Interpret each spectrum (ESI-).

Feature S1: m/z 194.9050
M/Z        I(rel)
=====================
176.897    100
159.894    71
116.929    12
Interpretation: Likely inorganic or metal-containing ion. (p = 0.80). Observed at 421 s. CE 30.

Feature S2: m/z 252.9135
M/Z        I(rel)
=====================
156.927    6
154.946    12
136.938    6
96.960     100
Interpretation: Likely inorganic or metal-containing ion. (p = 0.80). Observed at 413 s. CE 30.

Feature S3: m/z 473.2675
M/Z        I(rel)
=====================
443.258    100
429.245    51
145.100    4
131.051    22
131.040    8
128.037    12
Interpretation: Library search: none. Candidate ion formulas, none certain: C23H41N2O6S- (93% of fragment height). Precursor loses CH2O to 443.258. Observed at 400 s. CE 30.

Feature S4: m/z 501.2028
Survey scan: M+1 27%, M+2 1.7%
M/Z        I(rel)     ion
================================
501.206    100        C18H29N8O9- (precursor)
484.178    6          C18H26N7O9- (loss of NH3)
370.140    10
355.138    4
352.124    5
273.118    6
258.120    12
256.094    4
242.079    4
240.108    3
227.081    5
224.068    9
145.061    6          C5H9N2O3-
96.010     4          C4H2NO2-
Interpretation: [M-H]- of C18H30N8O9; a weak lead is NC(=O)CCC(NC(=O)C(CCC(N)=O)NC(=O)C(CC(N)=O)NC(=O)C(N)CC(N)=O)C(=O)O or something close to it. Likely class: Polypeptides. (p = 0.52). Observed at 404 s. CE 30.
Structure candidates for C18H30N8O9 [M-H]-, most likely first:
NC(=O)CCC(NC(=O)C(CCC(N)=O)NC(=O)C(CC(N)=O)NC(=O)C(N)CC(N)=O)C(=O)O (37%)
not listed (63%)

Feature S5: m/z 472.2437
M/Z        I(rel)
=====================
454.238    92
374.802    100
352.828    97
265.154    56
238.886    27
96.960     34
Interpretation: Ion formula probably C20H34N5O8-. This scan alone may not settle the call. Some main peaks are unassigned, so the spectrum may be mixed. Observed at 413 s. CE 30.

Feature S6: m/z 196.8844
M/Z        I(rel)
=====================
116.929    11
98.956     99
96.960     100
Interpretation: Likely inorganic or metal-containing ion. (p = 0.80) The spectrum may be mixed. Observed at 409 s. CE 30.

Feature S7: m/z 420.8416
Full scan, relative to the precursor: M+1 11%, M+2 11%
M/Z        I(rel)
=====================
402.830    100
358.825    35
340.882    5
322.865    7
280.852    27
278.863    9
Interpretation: Likely inorganic or metal-containing ion. (p = 0.80). Observed at 414 s. CE 30.

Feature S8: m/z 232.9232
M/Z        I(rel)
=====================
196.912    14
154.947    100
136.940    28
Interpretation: Likely inorganic or metal-containing ion. (p = 0.80) The spectrum may be mixed. Observed at 417 s. CE 30.

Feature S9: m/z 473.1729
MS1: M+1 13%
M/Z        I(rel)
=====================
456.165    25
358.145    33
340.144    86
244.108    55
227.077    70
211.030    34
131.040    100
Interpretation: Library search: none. Candidate ion formulas, none certain: C18H35O10P2- (100% of fragment height). Observed at 418 s. CE 30.

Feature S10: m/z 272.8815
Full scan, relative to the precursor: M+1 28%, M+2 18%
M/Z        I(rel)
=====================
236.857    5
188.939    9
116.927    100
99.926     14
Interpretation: Likely inorganic or metal-containing ion. This scan alone may not settle the call. (p = 0.78). Observed at 402 s. CE 30.

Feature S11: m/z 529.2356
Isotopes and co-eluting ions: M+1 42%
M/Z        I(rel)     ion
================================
529.238    100        C20H33N8O9- (precursor)
511.227    11         C20H31N8O8- (loss of H2O)
485.213    2          C18H29N8O8- (loss of C2H4O)
383.171    19
273.122    4
255.103    6
253.085    2
238.081    1
194.089    1
145.064    5
128.036    2          C5H6NO3-
127.051    8          C5H7N2O2-
126.027    5
59.014     2          C2H3O2-
Interpretation: Ion formula probably C20H33N8O9-. (p = 0.62). Observed at 401 s. CE 30.
Structure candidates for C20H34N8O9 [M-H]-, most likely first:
NC(=O)CCC(N)C(=O)NC(CCC(N)=O)C(=O)NC(CCC(N)=O)C(=O)NC(CCC(N)=O)C(=O)O (in silico) (20%)
not listed (80%)

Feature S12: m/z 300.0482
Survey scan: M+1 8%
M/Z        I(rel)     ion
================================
78.959     100        O3P-
Interpretation: [M-H]- of C8H16NO9P; probably N-Acetyl-glucosamine 1-phosphate, CC(=O)NC1C(OP(=O)(O)O)OC(CO)C(O)C1O or a near isomer. (p = 0.79). Observed at 432 s. CE 30.
Structure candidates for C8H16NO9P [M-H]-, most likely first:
N-Acetyl-glucosamine 1-phosphate, CC(=O)NC1C(OP(=O)(O)O)OC(CO)C(O)C1O (21%)
CC(=O)C1(OP(=O)(O)O)OC(CO)C(O)C(O)C1N (4%)
CC(=O)NC1C(O)C(CO)OC(OP(=O)(O)O)C1O (3%)
not listed (72%)

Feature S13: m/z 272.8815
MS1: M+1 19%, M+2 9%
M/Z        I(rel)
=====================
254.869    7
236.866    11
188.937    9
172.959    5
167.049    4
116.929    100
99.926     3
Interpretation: Likely inorganic or metal-containing ion. This scan alone may not settle the call. (p = 0.78). Observed at 407 s. CE 30.

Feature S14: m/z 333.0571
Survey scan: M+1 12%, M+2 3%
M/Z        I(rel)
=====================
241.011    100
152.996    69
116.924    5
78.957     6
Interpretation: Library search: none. Candidate ion formulas, none certain: C9H18O11P- (76% of fragment height). Precursor loses C6H12O6 to 152.996. Observed at 417 s. CE 30.

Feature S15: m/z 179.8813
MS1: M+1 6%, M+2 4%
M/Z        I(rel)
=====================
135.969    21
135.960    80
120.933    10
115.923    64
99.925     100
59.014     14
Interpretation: Likely inorganic or metal-containing ion. (p = 0.80). Observed at 409 s. CE 30.

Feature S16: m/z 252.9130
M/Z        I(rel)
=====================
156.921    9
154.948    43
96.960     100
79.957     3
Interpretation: Likely inorganic or metal-containing ion. (p = 0.80). Observed at 409 s. CE 30.

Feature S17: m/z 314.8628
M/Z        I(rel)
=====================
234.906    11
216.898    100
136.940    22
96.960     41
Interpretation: Likely inorganic or metal-containing ion. (p = 0.80). Observed at 409 s. CE 30.

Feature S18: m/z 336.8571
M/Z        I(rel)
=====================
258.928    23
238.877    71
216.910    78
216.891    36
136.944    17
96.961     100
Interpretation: Likely inorganic or metal-containing ion. (p = 0.80). Observed at 409 s. CE 30.

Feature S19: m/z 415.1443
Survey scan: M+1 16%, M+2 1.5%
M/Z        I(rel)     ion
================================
415.144    100        C15H27O13- (precursor)
253.094    26         C9H17O8-
179.055    33         C6H11O6-
141.018    49         C6H5O4-
119.038    67
101.022    49
99.007     24
89.025     46         C3H5O3-
59.013     31         C2H3O2-
Interpretation: Likely formula C15H28O13 ([M-H]-, ion C15H27O13-). (p = 0.78). Observed at 417 s. CE 30.
Structure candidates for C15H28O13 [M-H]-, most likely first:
OCC(O)COC1OC(COC2OC(CO)C(O)C(O)C2O)C(O)C(O)C1O (20%)
OCC(O)COC1OC(C(O)CO)C(O)C1OC1OC(CO)C(O)C(O)C1O (9%)
OCC(O)COC1OC(CO)C(OC2OC(CO)C(O)C(O)C2O)C(O)C1O (6%)
OCC(O)COC1OC(CO)C(OC2(CO)OC(CO)C(O)C2O)C(O)C1O (6%)
OCC1OC(OCC(O)COC2OC(CO)C(O)C(O)C2O)C(O)C(O)C1O (5%)
not listed (54%)

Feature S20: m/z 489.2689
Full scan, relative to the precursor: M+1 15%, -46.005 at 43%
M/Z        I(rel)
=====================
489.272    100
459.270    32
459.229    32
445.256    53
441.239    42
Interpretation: Ion formula probably C20H37N6O8-. This scan alone may not settle the call. Observed at 400 s. CE 30.

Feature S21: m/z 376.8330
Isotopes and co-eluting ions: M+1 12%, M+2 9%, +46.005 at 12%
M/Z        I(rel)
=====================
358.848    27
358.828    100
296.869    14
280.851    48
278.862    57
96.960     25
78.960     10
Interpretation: Likely inorganic or metal-containing ion. (p = 0.80). Observed at 414 s. CE 30.

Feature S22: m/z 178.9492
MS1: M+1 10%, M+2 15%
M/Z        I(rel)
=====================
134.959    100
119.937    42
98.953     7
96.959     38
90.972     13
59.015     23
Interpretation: Likely inorganic or metal-containing ion. (p = 0.80). Observed at 409 s. CE 30.

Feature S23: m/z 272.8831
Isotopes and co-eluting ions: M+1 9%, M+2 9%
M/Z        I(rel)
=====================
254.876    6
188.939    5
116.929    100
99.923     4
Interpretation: Likely inorganic or metal-containing ion. (p = 0.80). Observed at 407 s. CE 30.

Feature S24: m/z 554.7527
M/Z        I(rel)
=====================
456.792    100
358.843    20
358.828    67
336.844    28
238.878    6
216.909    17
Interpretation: Likely inorganic or metal-containing ion. (p = 0.80). Observed at 411 s. CE 30.

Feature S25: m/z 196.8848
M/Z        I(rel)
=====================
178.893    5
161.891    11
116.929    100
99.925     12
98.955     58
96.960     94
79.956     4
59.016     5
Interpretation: Likely inorganic or metal-containing ion. (p = 0.80). Observed at 414 s. CE 30.

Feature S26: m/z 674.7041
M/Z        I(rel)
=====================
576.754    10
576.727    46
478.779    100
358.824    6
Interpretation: Likely inorganic or metal-containing ion. This scan alone may not settle the call. (p = 0.78). Observed at 412 s. CE 30.

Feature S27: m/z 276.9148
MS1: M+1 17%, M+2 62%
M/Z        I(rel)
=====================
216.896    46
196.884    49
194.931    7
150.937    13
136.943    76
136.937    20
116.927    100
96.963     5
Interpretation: Likely inorganic or metal-containing ion. (p = 0.80). Observed at 409 s. CE 30.

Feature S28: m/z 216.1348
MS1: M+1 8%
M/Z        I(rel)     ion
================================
172.147    46         C8H18N3O- (loss of CO2)
145.098    100        C6H13N2O2- (loss of C3H5NO)
126.093    29         C7H12NO- (loss of C2H6N2O2)
123.006    48
87.056     77         C3H7N2O-
70.030     22         C3H4NO-
61.990     48
42.000     11         CNO-
40.019     11         C2H2N-
Interpretation: The ion is C9H18N3O3-. Likely class: Carboxylic acids and derivatives. This scan alone may not settle the call. (p = 0.98). Observed at 429 s. CE 30.

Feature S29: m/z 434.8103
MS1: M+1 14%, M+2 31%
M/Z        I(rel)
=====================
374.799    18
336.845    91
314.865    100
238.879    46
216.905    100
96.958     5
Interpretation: Likely inorganic or metal-containing ion. (p = 0.80). Observed at 409 s. CE 30.

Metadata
MS platform: ABI Sciex 6600 TripleTOF
Study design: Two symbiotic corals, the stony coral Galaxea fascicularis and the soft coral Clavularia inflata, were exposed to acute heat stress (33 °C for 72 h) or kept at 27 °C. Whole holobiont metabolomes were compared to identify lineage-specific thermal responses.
Sample metadata: method: HILIC, negative mode; run type: pooled QC; sample source: holobiont; chromatography: HILIC; ACQUITY UPLC BEH Amide (100 x 2.1mm,1.7um); material: Holobiont
Project: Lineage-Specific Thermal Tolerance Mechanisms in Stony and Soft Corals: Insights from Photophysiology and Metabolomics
